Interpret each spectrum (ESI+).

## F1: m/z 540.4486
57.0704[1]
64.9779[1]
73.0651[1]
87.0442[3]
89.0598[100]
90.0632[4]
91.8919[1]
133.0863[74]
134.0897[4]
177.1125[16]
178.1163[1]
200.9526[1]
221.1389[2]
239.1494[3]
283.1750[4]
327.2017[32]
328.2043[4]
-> [M+NH4]+ of C28H58O8; a weak lead is CCCCCCCCCCCCCCOCCOCCOCCOCCOCCOCCOCCO or something close to it. Class: Organooxygen compounds. Retention 395 s.
Assigned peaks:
- 327.2017 C14H31O8+
Possible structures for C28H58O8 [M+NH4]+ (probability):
- CCCCCCCCCCCCCCOCCOCCOCCOCCOCCOCCOCCO 0.60
- something else 0.40

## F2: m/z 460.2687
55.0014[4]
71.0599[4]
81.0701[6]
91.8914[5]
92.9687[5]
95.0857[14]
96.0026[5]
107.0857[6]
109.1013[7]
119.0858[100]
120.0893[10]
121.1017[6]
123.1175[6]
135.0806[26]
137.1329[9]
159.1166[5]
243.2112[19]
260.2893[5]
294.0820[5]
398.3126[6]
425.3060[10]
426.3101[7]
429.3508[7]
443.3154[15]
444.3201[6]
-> The ion is C26H38NO6+. A better scan would help confirm this. Retention 394 s.
Assigned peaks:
- 81.0701 C6H9+
- 95.0857 C7H11+
- 107.0857 C8H11+
- 109.1013 C8H13+
- 119.0858 C9H11+
- 121.1017 C9H13+
- 123.1175 C9H15+
- 135.0806 C9H11O+
- 137.1329 C10H17+
- 159.1166 C12H15+
- 243.2112 C18H27+

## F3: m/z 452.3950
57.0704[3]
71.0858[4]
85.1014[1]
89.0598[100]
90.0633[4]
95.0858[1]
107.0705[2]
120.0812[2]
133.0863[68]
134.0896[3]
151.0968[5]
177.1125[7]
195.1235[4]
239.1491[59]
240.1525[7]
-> Likely CCCCCCCCCCCCCCOCCOCCOCCOCCOCCO or a close isomer (C24H50O6, [M+NH4]+). Retention 396 s.
Assigned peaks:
- 151.0968 C6H15O4+
- 239.1491 C10H23O6+
Possible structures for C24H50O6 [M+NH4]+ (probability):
- CCCCCCCCCCCCCCOCCOCCOCCOCCOCCO 0.75
- something else 0.25

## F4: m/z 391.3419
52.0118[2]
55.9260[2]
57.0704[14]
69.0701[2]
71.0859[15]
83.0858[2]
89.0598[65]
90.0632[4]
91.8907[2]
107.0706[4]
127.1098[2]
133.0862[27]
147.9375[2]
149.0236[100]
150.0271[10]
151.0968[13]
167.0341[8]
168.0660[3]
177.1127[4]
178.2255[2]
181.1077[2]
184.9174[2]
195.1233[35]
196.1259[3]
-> The ion is C22H47O5+. Class: Organooxygen compounds. Retention 399 s.
Assigned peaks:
- 57.0704 C4H9+
- 71.0859 C5H11+
- 151.0968 C6H15O4+
- 195.1233 C8H19O5+ (C14H28 lost)

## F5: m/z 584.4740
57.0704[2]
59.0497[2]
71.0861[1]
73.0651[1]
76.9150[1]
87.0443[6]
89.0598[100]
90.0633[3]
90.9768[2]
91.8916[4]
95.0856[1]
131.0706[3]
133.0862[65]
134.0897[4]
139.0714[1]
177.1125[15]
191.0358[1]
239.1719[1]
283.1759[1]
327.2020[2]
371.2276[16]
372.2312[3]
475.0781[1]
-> [M+NH4]+ of C30H62O9; a weak lead is CCCCCCCCCCCCCCOCCOCCOCCOCCOCCOCCOCCOCCO or something close to it. Retention 394 s.
Assigned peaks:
- 87.0443 C4H7O2+
- 89.0598 C4H9O2+
- 133.0862 C6H13O3+
- 177.1125 C8H17O4+
- 371.2276 C16H35O9+
Possible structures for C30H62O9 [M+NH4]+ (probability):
- CCCCCCCCCCCCCCOCCOCCOCCOCCOCCOCCOCCOCCO 0.59
- something else 0.41

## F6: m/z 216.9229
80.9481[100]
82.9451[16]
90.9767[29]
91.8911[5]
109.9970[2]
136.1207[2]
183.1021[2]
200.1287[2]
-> Probably not a sample metabolite as such: salt cluster ion, C2O2ClF3Na3+. Retention 392 s.

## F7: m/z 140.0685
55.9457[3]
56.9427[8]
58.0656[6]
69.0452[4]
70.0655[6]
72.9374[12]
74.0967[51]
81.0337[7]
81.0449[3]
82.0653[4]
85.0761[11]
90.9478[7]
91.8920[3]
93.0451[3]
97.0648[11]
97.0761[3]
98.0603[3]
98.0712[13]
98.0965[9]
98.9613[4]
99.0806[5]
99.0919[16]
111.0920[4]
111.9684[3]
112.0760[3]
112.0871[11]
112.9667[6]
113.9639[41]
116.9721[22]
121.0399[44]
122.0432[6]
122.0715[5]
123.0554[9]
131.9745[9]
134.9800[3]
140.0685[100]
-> By mass alone: 98.0712 C4H8N3+, 98.0603 C5H8NO+, 93.0451 C5H5N2+, 81.0449 C4H5N2+, 70.0655 C4H8N+, 69.0452 C3H5N2+, 58.0656 C3H8N+. No confident formula. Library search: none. Retention 392 s.

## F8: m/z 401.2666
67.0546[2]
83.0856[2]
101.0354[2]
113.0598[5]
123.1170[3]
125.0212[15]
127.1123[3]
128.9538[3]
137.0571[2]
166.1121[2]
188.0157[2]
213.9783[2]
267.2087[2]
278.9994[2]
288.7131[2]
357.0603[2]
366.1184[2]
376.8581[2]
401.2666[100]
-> Tentative composition C23H38NaO4+. Retention 392 s.
Assigned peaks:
- 67.0546 C5H7+
- 83.0856 C6H11+
- 113.0598 C6H9O2+
- 123.1170 C9H15+
- 125.0212 C4H6NaO3+
- 127.1123 C8H15O+
- 137.0571 C6H10NaO2+
- 401.2666 C23H38NaO4+ (precursor)
Possible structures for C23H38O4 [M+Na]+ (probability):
- CCCCCCCCCCCCCCCCC1=C(O)C(=O)C=C(OC)C1=O 0.11
- 4,5-dimethoxy-3-pentadecylcyclohexa-3,5-diene-1,2-dione, CCCCCCCCCCCCCCCC1=C(OC)C(OC)=CC(=O)C1=O 0.07
- 2,5-dimethoxy-3-pentadecylcyclohexa-2,5-diene-1,4-dione, CCCCCCCCCCCCCCCC1=C(OC)C(=O)C=C(OC)C1=O 0.06
- 2-(Heptadecyl)-3,6-dihydroxy-1,4-benzoquinone, CCCCCCCCCCCCCCCCCC1=C(O)C(=O)C=C(O)C1=O 0.03
- something else 0.73

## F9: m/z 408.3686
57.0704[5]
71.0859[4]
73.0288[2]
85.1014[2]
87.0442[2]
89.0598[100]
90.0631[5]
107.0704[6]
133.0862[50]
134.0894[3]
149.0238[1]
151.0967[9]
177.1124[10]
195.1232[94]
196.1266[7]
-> [M+NH4]+ of C22H46O5; a weak lead is 2-[2-[2-(2-tetradecoxyethoxy)ethoxy]ethoxy]ethanol, CCCCCCCCCCCCCCOCCOCCOCCOCCO or something close to it. Class: Organooxygen compounds. Retention 398 s.
Assigned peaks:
- 57.0704 C4H9+
- 107.0704 C4H11O3+
- 151.0967 C6H15O4+
- 195.1232 C8H19O5+
Possible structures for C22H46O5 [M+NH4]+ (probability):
- 2-[2-[2-(2-tetradecoxyethoxy)ethoxy]ethoxy]ethanol, CCCCCCCCCCCCCCOCCOCCOCCOCCO 0.64
- something else 0.36

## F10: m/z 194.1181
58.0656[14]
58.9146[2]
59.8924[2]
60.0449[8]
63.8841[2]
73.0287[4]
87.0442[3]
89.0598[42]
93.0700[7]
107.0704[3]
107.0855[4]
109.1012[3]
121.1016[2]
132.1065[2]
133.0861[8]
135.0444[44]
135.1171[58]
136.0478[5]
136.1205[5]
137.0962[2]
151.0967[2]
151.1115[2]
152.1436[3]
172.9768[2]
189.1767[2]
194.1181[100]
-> Tentative composition C11H16NO2+. Retention 399 s.
Assigned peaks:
- 58.0656 C3H8N+ (C8H8O2 lost)
- 60.0449 C2H6NO+ (C9H10O lost)
- 73.0287 C3H5O2+ (C8H11N lost)
- 87.0442 C4H7O2+ (C7H9N lost)
- 93.0700 C7H9+ (C4H7NO2 lost)
- 107.0855 C8H11+ (C3H5NO2 lost)
- 109.1012 C8H13+ (C3H3NO2 lost)
- 121.1016 C9H13+ (C2H3NO2 lost)
- 135.0444 C8H7O2+ (C3H9N lost)
- 135.1171 C10H15+ (CHNO2 lost)
- 137.0962 C9H13O+ (C2H3NO lost)
- 194.1181 C11H16NO2+ (precursor)
Possible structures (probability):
- (3-carboxyphenyl)methyl-trimethylazanium, C[N+](C)(C)Cc1cccc(C(=O)O)c1 as [M]+ 0.30
- (4-carboxyphenyl)methyl-trimethylazanium, C[N+](C)(C)Cc1ccc(C(=O)O)cc1 as [M]+ 0.17
- 1,3-Benzodioxolylbutanamine, CCC(N)Cc1ccc2c(c1)OCO2 as [M+H]+ 0.07
- something else 0.46

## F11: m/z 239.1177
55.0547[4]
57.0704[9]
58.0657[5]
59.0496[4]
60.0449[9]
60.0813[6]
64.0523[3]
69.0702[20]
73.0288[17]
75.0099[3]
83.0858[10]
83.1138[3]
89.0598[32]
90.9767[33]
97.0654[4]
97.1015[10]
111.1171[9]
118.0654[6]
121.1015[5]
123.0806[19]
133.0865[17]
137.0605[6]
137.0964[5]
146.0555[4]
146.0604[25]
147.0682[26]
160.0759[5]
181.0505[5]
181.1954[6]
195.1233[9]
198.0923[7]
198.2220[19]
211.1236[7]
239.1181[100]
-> Tentative composition C15H15N2O+. The call may need more than this one scan. Retention 399 s.

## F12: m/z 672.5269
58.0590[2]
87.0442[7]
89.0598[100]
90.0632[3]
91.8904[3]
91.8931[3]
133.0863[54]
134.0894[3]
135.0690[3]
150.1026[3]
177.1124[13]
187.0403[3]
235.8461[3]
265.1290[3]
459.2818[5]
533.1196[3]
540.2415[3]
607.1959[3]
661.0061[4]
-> Ion C34H74NO11+, likely [M+NH4]+ of C34H70O11; structure open. Class: Organooxygen compounds. Retention 390 s.
Assigned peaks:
- 87.0442 C4H7O2+
- 89.0598 C4H9O2+
- 133.0863 C6H13O3+
- 177.1124 C8H17O4+
- 459.2818 C20H43O11+
Possible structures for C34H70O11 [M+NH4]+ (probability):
- CCCCCCCCCCCCCCOCCOCCOCCOCCOCCOCCOCCOCCOCCOCCO 0.28
- CCCCCCCCCCCCC(C)OCCOCCOCCOCCOCCOCCOCCOCCOCCOCCO (in silico) 0.05
- something else 0.67

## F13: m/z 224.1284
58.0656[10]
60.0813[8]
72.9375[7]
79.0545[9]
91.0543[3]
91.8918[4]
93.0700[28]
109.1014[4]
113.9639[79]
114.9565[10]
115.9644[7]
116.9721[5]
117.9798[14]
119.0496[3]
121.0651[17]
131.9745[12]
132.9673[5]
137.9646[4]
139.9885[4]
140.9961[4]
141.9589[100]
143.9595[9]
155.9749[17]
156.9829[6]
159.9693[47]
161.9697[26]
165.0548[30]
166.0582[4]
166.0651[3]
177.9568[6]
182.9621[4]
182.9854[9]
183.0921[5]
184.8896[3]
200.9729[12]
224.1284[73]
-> The ion is C12H18NO3+. A better scan would help confirm this. Some main peaks are unassigned, so the spectrum may be mixed. Retention 396 s.

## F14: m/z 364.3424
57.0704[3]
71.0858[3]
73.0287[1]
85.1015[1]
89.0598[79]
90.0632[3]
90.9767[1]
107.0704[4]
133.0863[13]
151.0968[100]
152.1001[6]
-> [M+NH4]+ of C20H42O4; a weak lead is 2-[2-(2-tetradecoxyethoxy)ethoxy]ethanol, CCCCCCCCCCCCCCOCCOCCOCCO or something close to it. Retention 399 s.
Assigned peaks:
- 151.0968 C6H15O4+
Possible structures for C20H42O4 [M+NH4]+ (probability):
- 2-[2-(2-tetradecoxyethoxy)ethoxy]ethanol, CCCCCCCCCCCCCCOCCOCCOCCO 0.59
- something else 0.41

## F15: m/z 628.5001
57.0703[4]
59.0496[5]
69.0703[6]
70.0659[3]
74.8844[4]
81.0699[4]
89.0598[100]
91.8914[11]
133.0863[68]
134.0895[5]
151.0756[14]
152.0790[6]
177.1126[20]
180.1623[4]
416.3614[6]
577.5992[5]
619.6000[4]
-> [M+NH4]+ of C32H66O10; a weak lead is CCCCCCCCCCCCCCOCCOCCOCCOCCOCCOCCOCCOCCOCCO or something close to it. Class: Organooxygen compounds. Retention 393 s.
Assigned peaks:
- 59.0496 C3H7O+
- 69.0703 C5H9+
- 81.0699 C6H9+
- 89.0598 C4H9O2+
- 133.0863 C6H13O3+
- 151.0756 C9H11O2+
- 177.1126 C8H17O4+
Possible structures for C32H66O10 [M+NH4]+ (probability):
- CCCCCCCCCCCCCCOCCOCCOCCOCCOCCOCCOCCOCCOCCO 0.62
- something else 0.38

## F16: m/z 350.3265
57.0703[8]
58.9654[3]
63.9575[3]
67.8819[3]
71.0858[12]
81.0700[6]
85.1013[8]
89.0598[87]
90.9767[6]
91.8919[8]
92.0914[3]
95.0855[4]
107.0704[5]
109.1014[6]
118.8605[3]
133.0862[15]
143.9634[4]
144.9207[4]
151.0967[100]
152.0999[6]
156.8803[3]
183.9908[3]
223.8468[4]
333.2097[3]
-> [M+NH4]+ of C19H40O4; a weak lead is 2-[2-(2-tridecoxyethoxy)ethoxy]ethanol, CCCCCCCCCCCCCOCCOCCOCCO or something close to it. Class: Organooxygen compounds. Retention 390 s.
Assigned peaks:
- 57.0703 C4H9+
- 71.0858 C5H11+
- 81.0700 C6H9+
- 85.1013 C6H13+
- 107.0704 C4H11O3+
- 109.1014 C8H13+
- 151.0967 C6H15O4+ (C13H29N lost)
Possible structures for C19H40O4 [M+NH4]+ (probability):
- 2-[2-(2-tridecoxyethoxy)ethoxy]ethanol, CCCCCCCCCCCCCOCCOCCOCCO 0.56
- 2-[2-[2-(11-methyldodecoxy)ethoxy]ethoxy]ethanol, CC(C)CCCCCCCCCCOCCOCCOCCO 0.07
- something else 0.37

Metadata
Organism or sample type: Homo sapiens
MS platform: Q Exactive
Study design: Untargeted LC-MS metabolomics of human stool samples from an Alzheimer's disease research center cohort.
Material: stool
Dataset: U19 Stanford ADRC Samples
